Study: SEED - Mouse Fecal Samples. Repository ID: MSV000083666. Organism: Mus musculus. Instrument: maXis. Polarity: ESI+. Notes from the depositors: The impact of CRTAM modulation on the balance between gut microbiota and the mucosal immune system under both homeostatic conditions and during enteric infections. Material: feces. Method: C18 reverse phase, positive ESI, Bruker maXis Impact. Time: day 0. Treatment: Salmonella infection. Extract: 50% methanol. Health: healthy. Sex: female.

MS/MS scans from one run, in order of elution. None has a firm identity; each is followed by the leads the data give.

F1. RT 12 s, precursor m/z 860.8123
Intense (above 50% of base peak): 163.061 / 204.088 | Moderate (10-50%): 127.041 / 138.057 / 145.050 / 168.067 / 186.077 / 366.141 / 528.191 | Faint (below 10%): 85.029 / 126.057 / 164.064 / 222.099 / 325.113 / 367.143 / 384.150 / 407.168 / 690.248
By mass alone: 138.057 C7H8NO2+, 126.057 C6H8NO2+, 85.029 C4H5O2+. No formula scored well. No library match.

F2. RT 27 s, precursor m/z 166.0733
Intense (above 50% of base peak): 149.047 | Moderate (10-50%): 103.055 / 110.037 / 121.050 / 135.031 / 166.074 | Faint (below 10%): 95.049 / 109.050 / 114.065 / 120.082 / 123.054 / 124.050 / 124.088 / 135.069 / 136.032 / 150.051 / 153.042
Losses from the precursor: NH3 to 149.047, CH5N to 135.031. By mass alone: 120.082 C8H10N+. No formula scored well. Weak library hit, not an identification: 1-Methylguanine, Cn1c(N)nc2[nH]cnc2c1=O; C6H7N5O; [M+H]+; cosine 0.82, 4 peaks.

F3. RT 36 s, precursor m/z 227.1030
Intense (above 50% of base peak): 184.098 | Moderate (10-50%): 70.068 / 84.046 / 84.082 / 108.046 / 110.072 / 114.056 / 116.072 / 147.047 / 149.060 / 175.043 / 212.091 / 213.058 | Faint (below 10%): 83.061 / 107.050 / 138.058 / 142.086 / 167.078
Likely formula C10H14N2O4 ([M+H]+, ion C10H15N2O4+).
Assigned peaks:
- 83.061: C4H7N2+ loss of C6H8O4
- 84.046: C4H6NO+ loss of C6H9NO3
- 84.082: C5H10N+ loss of C5H5NO4
- 107.050: C7H7O+ loss of C3H8N2O3
- 114.056: C5H8NO2+ loss of C5H7NO2
- 116.072: C5H10NO2+ loss of C5H5NO2
- 142.086: C7H12NO2+ loss of C3H3NO2
- 149.060: C9H9O2+ loss of CH6N2O2
- 184.098: C9H14NO3+ loss of HNCO

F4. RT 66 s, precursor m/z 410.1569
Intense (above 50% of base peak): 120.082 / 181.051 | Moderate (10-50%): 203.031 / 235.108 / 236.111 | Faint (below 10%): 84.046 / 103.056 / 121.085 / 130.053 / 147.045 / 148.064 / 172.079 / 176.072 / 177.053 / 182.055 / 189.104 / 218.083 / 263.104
By mass alone: 120.082 C8H10N+, 103.056 C8H7+. Formula candidates: C18H24N3O8+ (score 0.24, explains 92%). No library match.

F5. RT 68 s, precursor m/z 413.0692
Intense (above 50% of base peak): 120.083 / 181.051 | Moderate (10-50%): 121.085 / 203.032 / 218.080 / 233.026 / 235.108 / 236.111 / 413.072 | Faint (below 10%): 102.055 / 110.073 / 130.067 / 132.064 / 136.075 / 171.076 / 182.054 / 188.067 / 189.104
By mass alone: 130.067 C9H8N+, 120.083 C8H10N+, 102.055 C4H8NO2+. No formula scored well. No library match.

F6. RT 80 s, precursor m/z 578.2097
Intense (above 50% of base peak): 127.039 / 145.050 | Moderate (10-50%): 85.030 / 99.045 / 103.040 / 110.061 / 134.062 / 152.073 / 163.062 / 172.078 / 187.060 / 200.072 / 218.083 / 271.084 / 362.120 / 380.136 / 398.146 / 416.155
Likely formula C24H35NO15 ([M+H]+, ion C24H36NO15+). Class: Saccharolipids.
Assigned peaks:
- 85.030: C4H5O2+
- 99.045: C5H7O2+
- 103.040: C4H7O3+
- 110.061: C6H8NO+
- 127.039: C6H7O3+
- 134.062: C8H8NO+
- 145.050: C6H9O4+
- 152.073: C8H10NO2+
- 163.062: C6H11O5+
- 172.078: C11H10NO+
- 200.072: C12H10NO2+
- 218.083: C12H12NO3+
- 271.084: C12H15O7+
- 380.136: C18H22NO8+ loss of C6H14O7
- 398.146: C18H24NO9+ loss of C6H12O6

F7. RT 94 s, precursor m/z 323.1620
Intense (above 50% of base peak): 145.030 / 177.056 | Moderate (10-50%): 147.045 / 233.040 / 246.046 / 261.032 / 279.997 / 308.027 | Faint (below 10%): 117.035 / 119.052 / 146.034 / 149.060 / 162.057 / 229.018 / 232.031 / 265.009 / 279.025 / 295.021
Likely formula C16H22N2O5 ([M+H]+, ion C16H23N2O5+). Class: Cinnamic acids and derivatives.
Assigned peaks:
- 117.035: C8H5O+
- 145.030: C9H5O2+ loss of C7H18N2O3
- 147.045: C9H7O2+ loss of C7H16N2O3
- 149.060: C9H9O2+ loss of C7H14N2O3
- 162.057: C9H8NO2+ loss of C7H15NO3
- 177.056: C10H9O3+ loss of C6H14N2O2

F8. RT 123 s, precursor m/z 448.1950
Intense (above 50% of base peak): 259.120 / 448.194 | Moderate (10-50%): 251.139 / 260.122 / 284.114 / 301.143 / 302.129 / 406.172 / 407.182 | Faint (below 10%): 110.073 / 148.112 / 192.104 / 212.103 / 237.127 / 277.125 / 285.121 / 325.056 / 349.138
Tentatively NC1=NC2NCC(CNc3ccc(C(=O)NC(CCC(=O)O)C(=O)O)cc3)NC2C(=O)N1 (C19H25N7O6, [M+H]+). Class: Carboxylic acids and derivatives.
Assigned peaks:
- 148.112: C10H14N+
- 192.104: C11H14NO2+
- 277.125: C8H17N6O5+ loss of C11H9NO
- 285.121: C11H17N4O5+ loss of C8H9N3O
- 406.172: C18H24N5O6+ loss of CH2N2
- 448.194: precursor
Chance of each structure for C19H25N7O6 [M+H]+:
- NC1=NC2NCC(CNc3ccc(C(=O)NC(CCC(=O)O)C(=O)O)cc3)NC2C(=O)N1: 0.57
- none of these: 0.43

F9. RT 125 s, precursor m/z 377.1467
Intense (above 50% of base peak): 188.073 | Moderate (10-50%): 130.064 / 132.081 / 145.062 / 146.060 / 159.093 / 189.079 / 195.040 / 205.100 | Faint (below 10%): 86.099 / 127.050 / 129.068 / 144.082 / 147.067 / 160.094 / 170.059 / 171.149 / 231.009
[M+H]+ of C17H20N4O6; probably NC(CC(=O)O)C(=O)NCC(=O)NC(Cc1c[nH]c2ccccc12)C(=O)O or a near isomer.
Assigned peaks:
- 127.050: C5H7N2O2+
- 129.068: C5H9N2O2+
- 132.081: C9H10N+
- 144.082: C10H10N+
- 145.062: C5H9N2O3+
- 146.060: C9H8NO+
- 159.093: C10H11N2+
- 188.073: C11H10NO2+ loss of C6H11N3O4
- 195.040: C8H7N2O4+ loss of C9H14N2O2
- 205.100: C11H13N2O2+ loss of C6H8N2O4
Chance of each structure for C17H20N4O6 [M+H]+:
- NC(CC(=O)O)C(=O)NCC(=O)NC(Cc1c[nH]c2ccccc12)C(=O)O: 0.71
- NCC(=O)NC(CC(=O)O)C(=O)NC(Cc1c[nH]c2ccccc12)C(=O)O: 0.04
- none of these: 0.25

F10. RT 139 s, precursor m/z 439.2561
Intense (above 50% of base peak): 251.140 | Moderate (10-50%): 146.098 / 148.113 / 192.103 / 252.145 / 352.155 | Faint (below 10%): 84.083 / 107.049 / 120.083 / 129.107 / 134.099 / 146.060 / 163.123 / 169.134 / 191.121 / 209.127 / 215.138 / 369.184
By mass alone: 148.113 C10H14N+, 146.098 C10H12N+, 120.083 C8H10N+. No formula scored well. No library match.

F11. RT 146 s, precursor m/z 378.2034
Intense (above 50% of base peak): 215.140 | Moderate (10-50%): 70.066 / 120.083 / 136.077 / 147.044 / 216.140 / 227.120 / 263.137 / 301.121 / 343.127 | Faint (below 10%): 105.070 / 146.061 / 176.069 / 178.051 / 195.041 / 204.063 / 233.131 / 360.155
Tentatively Tyr-Pro-Val, CC(C)C(NC(=O)C1CCCN1C(=O)C(N)Cc1ccc(O)cc1)C(=O)O or a related isomer (C19H27N3O5, [M+H]+).
Assigned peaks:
- 70.066: C4H8N+
- 105.070: C8H9+
- 120.083: C8H10N+
- 136.077: C8H10NO+
- 146.061: C9H8NO+
- 178.051: C9H8NO3+
- 195.041: C8H7N2O4+ loss of C11H21NO
- 204.063: C6H10N3O5+ loss of C13H18
- 215.140: C10H19N2O3+ loss of C9H9NO2
- 227.120: C14H15N2O+ loss of C5H13NO4
- 233.131: C13H17N2O2+ loss of C6H11NO3
- 301.121: C16H17N2O4+ loss of C3H11NO
Chance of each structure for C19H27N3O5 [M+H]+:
- Tyr-Pro-Val, CC(C)C(NC(=O)C1CCCN1C(=O)C(N)Cc1ccc(O)cc1)C(=O)O: 0.43
- none of these: 0.57

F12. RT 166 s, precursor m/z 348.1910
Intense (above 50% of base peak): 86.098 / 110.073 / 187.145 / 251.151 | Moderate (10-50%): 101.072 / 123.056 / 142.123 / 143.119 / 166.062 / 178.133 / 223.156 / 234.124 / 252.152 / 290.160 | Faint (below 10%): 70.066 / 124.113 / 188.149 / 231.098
By mass alone: 124.113 C8H14N+, 101.072 C4H9N2O+, 86.098 C5H12N+, 70.066 C4H8N+. No formula scored well. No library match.

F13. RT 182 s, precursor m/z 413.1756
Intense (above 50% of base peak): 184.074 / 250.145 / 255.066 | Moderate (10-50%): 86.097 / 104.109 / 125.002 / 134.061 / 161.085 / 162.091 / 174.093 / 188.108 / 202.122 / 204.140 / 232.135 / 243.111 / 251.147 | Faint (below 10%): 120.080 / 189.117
By mass alone: 104.109 C5H14NO+, 86.097 C5H12N+. Formula candidates: C19H29N2O6S+ (score 0.14, explains 97%). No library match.

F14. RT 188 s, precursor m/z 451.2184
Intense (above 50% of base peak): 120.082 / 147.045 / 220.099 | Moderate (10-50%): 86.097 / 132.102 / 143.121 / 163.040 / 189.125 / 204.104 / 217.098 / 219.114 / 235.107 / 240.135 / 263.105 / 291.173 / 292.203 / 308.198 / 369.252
Likely formula C21H30N4O7 ([M+H]+, ion C21H31N4O7+). Class: Polypeptides. A better scan would help confirm this.
Assigned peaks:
- 86.097: C5H12N+
- 120.082: C8H10N+
- 147.045: C9H7O2+
- 163.040: C9H7O3+
- 189.125: C8H17N2O3+
- 204.104: C12H14NO2+
- 217.098: C12H13N2O2+
- 219.114: C12H15N2O2+
- 220.099: C12H14NO3+
- 240.135: C11H18N3O3+
- 263.105: C13H15N2O4+ loss of C8H16N2O3
- 291.173: C16H23N2O3+ loss of C5H8N2O4
- 292.203: C16H26N3O2+ loss of C5H5NO5
- 308.198: C16H26N3O3+ loss of C5H5NO4
Chance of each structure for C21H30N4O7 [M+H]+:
- CC(C)CC(NC(=O)CNC(=O)C(CC(=O)O)NC(=O)C(N)Cc1ccccc1)C(=O)O (in silico): 0.12
- CCC(C)C(NC(=O)CNC(=O)C(CC(=O)O)NC(=O)C(N)Cc1ccccc1)C(=O)O (in silico): 0.05
- none of these: 0.83

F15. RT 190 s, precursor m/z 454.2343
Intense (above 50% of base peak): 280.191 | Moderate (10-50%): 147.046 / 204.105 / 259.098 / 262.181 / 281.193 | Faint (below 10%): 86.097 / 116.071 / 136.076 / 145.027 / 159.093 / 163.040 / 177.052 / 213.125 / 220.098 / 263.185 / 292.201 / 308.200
Tentative composition C25H32N3O5+.
Assigned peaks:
- 86.097: C5H12N+
- 116.071: C5H10NO2+
- 136.076: C8H10NO+
- 147.046: C9H7O2+
- 159.093: C10H11N2+
- 163.040: C9H7O3+
- 177.052: C5H9N2O5+
- 213.125: C10H17N2O3+
- 220.098: C12H14NO3+
- 259.098: C15H15O4+ loss of C10H17N3O
- 262.181: C16H24NO2+ loss of C9H8N2O3
- 280.191: C16H26NO3+ loss of C9H6N2O2

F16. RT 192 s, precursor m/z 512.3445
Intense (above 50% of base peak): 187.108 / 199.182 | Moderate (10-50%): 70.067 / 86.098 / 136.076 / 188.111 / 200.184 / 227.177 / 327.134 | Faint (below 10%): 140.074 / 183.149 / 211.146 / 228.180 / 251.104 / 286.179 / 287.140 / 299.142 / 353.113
Likely formula C25H45N5O6 ([M+H]+, ion C25H46N5O6+). Class: Polypeptides.
Assigned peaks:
- 86.098: C5H12N+
- 136.076: C8H10NO+
- 187.108: C8H15N2O3+
- 199.182: C11H23N2O+
- 211.146: C11H19N2O2+
- 227.177: C12H23N2O2+
- 251.104: C12H15N2O4+
- 286.179: C13H24N3O4+
- 327.134: C13H19N4O6+ loss of C12H27N

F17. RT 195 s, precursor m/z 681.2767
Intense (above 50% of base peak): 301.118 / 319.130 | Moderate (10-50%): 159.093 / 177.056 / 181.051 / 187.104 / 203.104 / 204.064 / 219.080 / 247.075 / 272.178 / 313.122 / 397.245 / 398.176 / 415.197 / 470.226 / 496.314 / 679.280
No formula scored well. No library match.

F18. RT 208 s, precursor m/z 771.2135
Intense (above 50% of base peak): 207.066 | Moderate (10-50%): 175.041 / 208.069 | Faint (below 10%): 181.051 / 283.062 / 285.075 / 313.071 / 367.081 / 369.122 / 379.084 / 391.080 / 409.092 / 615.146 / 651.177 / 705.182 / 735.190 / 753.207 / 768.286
Ion formula C37H39O18+; adduct and structure open. A better scan would help confirm this.
Assigned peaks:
- 175.041: C10H7O3+
- 181.051: C9H9O4+
- 207.066: C11H11O4+
- 283.062: C16H11O5+
- 313.071: C17H13O6+
- 367.081: C20H15O7+
- 369.122: C17H21O9+
- 379.084: C21H15O7+
- 409.092: C22H17O8+
- 651.177: C33H31O14+ loss of C4H8O4
- 705.182: C36H33O15+ loss of CH6O3
- 753.207: C37H37O17+ loss of H2O

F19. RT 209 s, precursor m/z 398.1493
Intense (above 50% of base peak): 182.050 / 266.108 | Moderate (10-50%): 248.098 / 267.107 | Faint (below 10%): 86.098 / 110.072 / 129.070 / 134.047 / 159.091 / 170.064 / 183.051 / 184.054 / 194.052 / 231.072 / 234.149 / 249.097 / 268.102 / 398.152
Tentatively 2-Methylthioribosyl-trans-zeatin, CSc1nc(NCC=C(C)CO)c2ncn(C3OC(CO)C(O)C3O)c2n1 (C16H23N5O5S, [M+H]+).
Assigned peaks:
- 170.064: C8H12NOS+
- 268.102: C13H18NO3S+ loss of C3H6N4O2
- 398.152: precursor
Chance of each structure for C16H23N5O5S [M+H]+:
- 2-Methylthioribosyl-trans-zeatin, CSc1nc(NCC=C(C)CO)c2ncn(C3OC(CO)C(O)C3O)c2n1: 0.66
- none of these: 0.34

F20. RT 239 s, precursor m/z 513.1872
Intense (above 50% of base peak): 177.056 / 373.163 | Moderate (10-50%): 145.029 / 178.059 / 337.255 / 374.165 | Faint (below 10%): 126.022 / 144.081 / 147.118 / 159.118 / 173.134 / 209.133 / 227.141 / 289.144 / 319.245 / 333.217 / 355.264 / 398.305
By mass alone: 173.134 C13H17+, 159.118 C12H15+. No formula scored well. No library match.

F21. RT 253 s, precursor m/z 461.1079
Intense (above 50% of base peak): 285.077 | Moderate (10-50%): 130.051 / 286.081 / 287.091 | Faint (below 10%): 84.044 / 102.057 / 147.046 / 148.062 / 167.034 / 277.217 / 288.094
Likely formula C22H20O11 ([M+H]+, ion C22H21O11+).
Assigned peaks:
- 167.034: C8H7O4+
- 285.077: C16H13O5+ loss of C6H8O6
- 287.091: C16H15O5+ loss of C6H6O6
Chance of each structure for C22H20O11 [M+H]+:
- Oroxyloside, COc1c(OC2OC(C(=O)O)C(O)C(O)C2O)cc2oc(-c3ccccc3)cc(=O)c2c1O: 0.30
- Acacetin 7-O-glucuronide, COc1ccc(-c2cc(=O)c3c(O)cc(OC4OC(C(=O)O)C(O)C(O)C4O)cc3o2)cc1: 0.07
- Wogonoside, COc1c(OC2OC(C(=O)O)C(O)C(O)C2O)cc(O)c2c(=O)cc(-c3ccccc3)oc12: 0.04
- none of these: 0.59

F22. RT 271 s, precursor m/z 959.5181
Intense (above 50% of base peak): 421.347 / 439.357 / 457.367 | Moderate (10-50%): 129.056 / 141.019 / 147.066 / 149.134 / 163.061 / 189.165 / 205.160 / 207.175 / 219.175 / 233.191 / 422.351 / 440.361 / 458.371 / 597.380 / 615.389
Tentatively CC1OC(OC2C(OC3C(OC4CCC5(C)C(CCC6(C)C5CC=C5C7CC(C)(CO)CC(O)C7(C)CCC56C)C4(C)CO)OC(C(=O)O)C(O)C3O)OC(CO)C(O)C2O)C(O)C(O)C1O or a related isomer (C48H78O19, [M+H]+).
Assigned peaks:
- 129.056: C6H9O3+
- 141.019: C6H5O4+
- 147.066: C6H11O4+
- 149.134: C11H17+
- 163.061: C6H11O5+
- 189.165: C14H21+
- 205.160: C14H21O+
- 207.175: C14H23O+
- 219.175: C15H23O+
- 233.191: C16H25O+
- 421.347: C30H45O+
- 439.357: C30H47O2+
- 597.380: C36H53O7+
- 615.389: C36H55O8+
Chance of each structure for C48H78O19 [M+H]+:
- CC1OC(OC2C(OC3C(OC4CCC5(C)C(CCC6(C)C5CC=C5C7CC(C)(CO)CC(O)C7(C)CCC56C)C4(C)CO)OC(C(=O)O)C(O)C3O)OC(CO)C(O)C2O)C(O)C(O)C1O: 0.26
- soyasaponin A3, CC1OC(OC2C(OC3C(OC4CCC5(C)C(CCC6(C)C5CC=C5C7CC(C)(C)C(O)C(O)C7(C)CCC56C)C4(C)CO)OC(C(=O)O)C(O)C3O)OC(CO)C(O)C2O)C(O)C(O)C1O: 0.11
- CC1OC(OC2C(OC3C(OC4CCC5(C)C(CCC6(C)C5CC=C5C7CC(C)(CO)C(C)C(O)C7(C)CCC56C)C4CO)OC(C(=O)O)C(O)C3O)OC(CO)C(O)C2O)C(O)C(O)C1O: 0.05
- none of these: 0.58

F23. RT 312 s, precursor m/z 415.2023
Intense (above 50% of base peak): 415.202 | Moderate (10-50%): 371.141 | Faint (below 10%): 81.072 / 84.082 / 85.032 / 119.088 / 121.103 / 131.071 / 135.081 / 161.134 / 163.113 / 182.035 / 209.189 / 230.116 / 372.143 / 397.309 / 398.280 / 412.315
By mass alone: 161.134 C12H17+, 121.103 C9H13+, 84.082 C5H10N+. No formula scored well. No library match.

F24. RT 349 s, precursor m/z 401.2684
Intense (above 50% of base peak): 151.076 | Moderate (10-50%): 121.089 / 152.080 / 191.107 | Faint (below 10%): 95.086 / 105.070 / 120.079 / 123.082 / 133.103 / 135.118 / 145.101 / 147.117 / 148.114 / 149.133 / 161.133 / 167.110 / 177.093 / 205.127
Tentative composition C25H37O4+.
Assigned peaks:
- 105.070: C8H9+
- 135.118: C10H15+
- 147.117: C11H15+
- 149.133: C11H17+
- 151.076: C9H11O2+
- 161.133: C12H17+
- 191.107: C12H15O2+
Chance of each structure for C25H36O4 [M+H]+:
- 11'-carboxy-gamma-tocotrienol, CC(=CCCC1(C)CCc2cc(O)c(C)c(C)c2O1)CCC=C(C)CCC(=O)O: 0.32
- none of these: 0.68

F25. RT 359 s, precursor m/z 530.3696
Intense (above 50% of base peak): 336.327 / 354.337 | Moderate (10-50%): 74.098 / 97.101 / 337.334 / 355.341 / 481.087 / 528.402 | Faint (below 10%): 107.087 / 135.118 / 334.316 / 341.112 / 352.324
Tentative composition C28H52NO8+.
Assigned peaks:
- 74.098: C4H12N+
- 97.101: C7H13+
- 107.087: C8H11+
- 135.118: C10H15+
- 336.327: C22H42NO+ loss of C6H10O7
- 352.324: C22H42NO2+ loss of C6H10O6
- 354.337: C22H44NO2+ loss of C6H8O6
